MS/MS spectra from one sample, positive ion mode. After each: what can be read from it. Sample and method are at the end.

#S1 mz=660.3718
86.097   86 = C5H12N+ / 130.065   98 = C9H8N+ / 132.081   107 = C9H10N+ / 144.081   43 = C10H10N+ / 159.092   867 = C10H11N2+ / 170.060   320 = C11H8NO+ / 170.097   48 = C12H12N+ / 187.087   193 = C11H11N2O+ / 187.145   43 = C9H19N2O2+ / 204.113   228 = C11H14N3O+ / 215.118   40 / 215.139   106 = C10H19N2O3+ / 225.103   56 = C14H13N2O+ / 233.150   71 / 287.151   68 = C15H19N4O2+ / 298.119   433 = C16H16N3O3+ / 315.146   1000 = C16H19N4O3+ / 346.234   100 / 366.182   49 / 411.203   48 = C22H27N4O4+ / 428.230   455 = C22H30N5O4+ / 462.243   58 / 511.266   62 = C26H35N6O5+ / 529.277   172 = C26H37N6O6+ / 626.318   58 / 642.361   61 = C32H48N7O7+ / 643.345   74 = C32H47N6O8+ / 660.371   383 = C32H50N7O8+ precursor
Likely formula C32H49N7O8 ([M+H]+, ion C32H50N7O8+). Retention 398 s.

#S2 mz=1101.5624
120.081   20 = C8H10N+ / 127.086   29 = C6H11N2O+ / 136.076   32 = C8H10NO+ / 155.081   85 = C7H11N2O2+ / 183.149   102 = C10H19N2O+ / 211.144   20 = C11H19N2O2+ / 217.133   53 = C13H17N2O+ / 231.097   81 = C9H15N2O5+ / 235.143   15 / 240.170   26 = C12H22N3O2+ / 245.128   29 = C14H17N2O2+ / 252.134   53 = C12H18N3O3+ / 263.139   31 = C14H19N2O3+ / 337.223   281 = C17H29N4O3+ / 360.194   14 / 365.218   172 / 399.204   14 / 428.214   15 / 489.235   15 / 595.308   410 / 609.339   32 / 742.378   21 / 768.307   14 / 839.429   212 = C41H59N8O11+ / 871.470   109 / 1083.039   19 / 1083.545   14 / 1101.562   1000 = C55H77N10O14+ precursor
Likely formula C55H76N10O14 ([M+H]+, ion C55H77N10O14+). Retention 401 s.

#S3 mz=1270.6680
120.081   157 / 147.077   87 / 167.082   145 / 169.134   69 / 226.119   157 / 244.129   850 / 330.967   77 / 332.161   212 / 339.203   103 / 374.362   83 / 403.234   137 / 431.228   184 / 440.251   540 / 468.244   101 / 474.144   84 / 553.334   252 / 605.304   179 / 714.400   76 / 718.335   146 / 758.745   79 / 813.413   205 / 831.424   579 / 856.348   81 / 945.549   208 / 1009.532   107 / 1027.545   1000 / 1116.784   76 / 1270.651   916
Fragments with one fitting formula: 169.134 C9H17N2O+, 167.082 C8H11N2O2+, 120.081 C8H10N+. No confident formula. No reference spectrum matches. Retention 401 s.

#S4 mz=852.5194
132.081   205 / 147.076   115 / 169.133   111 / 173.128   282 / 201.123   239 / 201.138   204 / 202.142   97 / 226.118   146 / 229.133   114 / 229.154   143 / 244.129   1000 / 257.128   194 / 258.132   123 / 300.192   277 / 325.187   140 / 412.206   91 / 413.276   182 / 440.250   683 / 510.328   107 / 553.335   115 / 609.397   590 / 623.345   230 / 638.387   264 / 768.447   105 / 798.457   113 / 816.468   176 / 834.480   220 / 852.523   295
Fragments with one fitting formula: 173.128 C8H17N2O2+, 169.133 C9H17N2O+, 147.076 C5H11N2O3+, 132.081 C9H10N+. No confident formula. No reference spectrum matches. Retention 402 s.

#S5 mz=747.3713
86.097   184 = C5H12N+ / 116.071   87 = C5H10NO2+ / 136.077   81 / 233.130   1000 / 261.125   435 = C17H15N3+• / 279.136   55 = C15H15N6+ / 372.195   66 = C25H26NO2+ / 376.190   503 = C24H26NO3+ / 441.253   46 = C29H33N2O2+ / 469.248   280 = C30H33N2O3+ / 489.275   34 / 604.318   221 = C38H42N3O4+ / 632.313   186 / 633.862   81
Likely formula C39H50N6O9 ([M+H]+, ion C39H51N6O9+). Likely class: Polypeptides. Retention 402 s.
Chance of each structure for C39H50N6O9 [M+H]+: CC(C)CC(NC(=O)C(Cc1ccccc1)NC(=O)C1CCC(=O)N1)C(=O)N1CCCC1C(=O)NC(Cc1ccc(O)cc1)C(=O)N1CCCC1C(=O)O (in silico): 0.18 | not listed: 0.82

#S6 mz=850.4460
105.070   18 = C8H9+ / 132.081   221 = C9H10N+ / 167.082   45 = C8H11N2O2+ / 183.149   21 = C10H19N2O+ / 201.139   242 = C13H17N2+ / 229.134   145 = C14H17N2O+ / 230.114   95 / 236.140   15 = C12H18N3O2+ / 244.130   27 / 252.171   12 = C13H22N3O2+ / 257.129   233 = C15H17N2O2+ / 264.134   19 = C13H18N3O3+ / 314.151   14 / 341.182   60 / 342.186   27 / 349.224   79 = C18H29N4O3+ / 354.182   16 = C20H24N3O3+ / 377.219   29 / 411.203   152 / 440.251   16 / 496.291   18 / 508.256   20 / 524.288   13 / 593.345   96 / 606.326   29 / 621.340   254 / 833.420   36 = C42H57N8O10+ / 850.447   1000 = C42H60N9O10+ precursor
Tentative composition C42H60N9O10+. Retention 403 s.

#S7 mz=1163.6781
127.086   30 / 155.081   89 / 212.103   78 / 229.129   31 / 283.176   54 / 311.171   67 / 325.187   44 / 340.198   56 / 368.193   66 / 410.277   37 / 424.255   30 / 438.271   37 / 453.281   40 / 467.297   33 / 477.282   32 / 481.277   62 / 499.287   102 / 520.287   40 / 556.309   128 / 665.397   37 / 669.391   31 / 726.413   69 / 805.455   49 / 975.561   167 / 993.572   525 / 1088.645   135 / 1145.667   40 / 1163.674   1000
Losses from the precursor: C2H5NO2 to 1088.645. Fragments with one fitting formula: 155.081 C7H11N2O2+, 127.086 C6H11N2O+. No confident formula. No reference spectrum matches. Retention 405 s.

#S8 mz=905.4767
120.081   193 = C8H10N+ / 141.102   34 / 169.097   54 = C8H13N2O2+ / 183.113   38 / 199.108   185 = C9H15N2O3+ / 217.134   204 = C13H17N2O+ / 219.149   80 = C13H19N2O+ / 227.103   350 / 229.119   80 / 245.129   121 = C14H17N2O2+ / 247.129   35 / 247.144   79 = C14H19N2O2+ / 316.166   57 = C17H22N3O3+ / 318.182   35 / 326.171   63 / 344.182   770 / 415.235   39 / 471.224   57 / 491.251   117 = C25H31N8O3+ / 534.308   72 / 562.303   216 = C31H40N5O5+ / 588.303   1000 = C29H42N5O8+ / 659.341   269 / 735.371   81 / 788.398   71 / 887.468   33 / 905.478   601 = C46H65N8O11+ precursor
[M+H]+ of C46H64N8O11; a weak lead is CC(NC(=O)C(NC(=O)C(N)Cc1ccccc1)C(C)C)C(=O)N1CCCC1C(=O)NC(Cc1ccccc1)C(=O)N1CCCC1C(=O)NC(CCC(=O)O)C(=O)NC(C(=O)O)C(C)C or something close to it. Likely class: Carboxylic acids and derivatives. Retention 405 s.
Chance of each structure for C46H64N8O11 [M+H]+: CC(NC(=O)C(NC(=O)C(N)Cc1ccccc1)C(C)C)C(=O)N1CCCC1C(=O)NC(Cc1ccccc1)C(=O)N1CCCC1C(=O)NC(CCC(=O)O)C(=O)NC(C(=O)O)C(C)C: 0.66 | not listed: 0.34

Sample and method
Acquired on: Orbitrap Fusion Lumos
Preparation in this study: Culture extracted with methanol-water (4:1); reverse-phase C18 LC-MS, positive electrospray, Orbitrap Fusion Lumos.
Study design: Bifidobacterium longum was grown for 8 hours with or without a bile salt hydrolase inhibitor (GR-7) and with cholic acid and deoxycholic acid. The study examines how inhibiting bile salt hydrolase changes the metabolome, with media and blank controls.
Sample metadata: run type: pooled QC; method: C18 reverse phase, positive ESI, Orbitrap Fusion Lumos
Data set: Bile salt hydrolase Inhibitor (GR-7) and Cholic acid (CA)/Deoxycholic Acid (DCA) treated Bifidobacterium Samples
